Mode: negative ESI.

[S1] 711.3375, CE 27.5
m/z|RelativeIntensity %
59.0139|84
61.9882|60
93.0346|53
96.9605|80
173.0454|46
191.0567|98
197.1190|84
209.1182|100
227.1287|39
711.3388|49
By mass alone: 93.0346 C6H5O-, 59.0139 C2H3O2-. Possible markers: 93.0346 (phenolate). No confident formula. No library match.

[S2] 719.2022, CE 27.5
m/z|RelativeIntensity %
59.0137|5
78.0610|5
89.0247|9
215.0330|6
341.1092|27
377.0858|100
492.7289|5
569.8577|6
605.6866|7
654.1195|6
Formula candidates: C23H44O23P- (score 0.61, explains 68%); C34H41O13P2- (score 0.12, explains 68%). If C23H44O23P-: fragments: 377.0858 C11H22O12P-, 341.1092 C12H21O11-, 215.0330 C5H12O7P-, 89.0247 C3H5O3-, 59.0137 C2H3O2-. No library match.

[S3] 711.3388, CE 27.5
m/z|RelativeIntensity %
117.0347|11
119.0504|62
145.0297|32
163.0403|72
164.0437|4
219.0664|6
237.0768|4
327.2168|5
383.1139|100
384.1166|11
Best ion formula, uncertain: C39H51O12-. Estimated probability 0.70.
Fragment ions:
  383.1139 C21H19O7-
  219.0664 C12H11O4-
  163.0403 C9H7O3-
  145.0297 C9H5O2-
  119.0504 C8H7O-
  117.0347 C8H5O-

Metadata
Study organism: Juncus setchuensis
Mass spectrometer: Q Exactive
Dataset: Reference metabolome of Juncus setchuensis, several tissues, redundant spectra removed
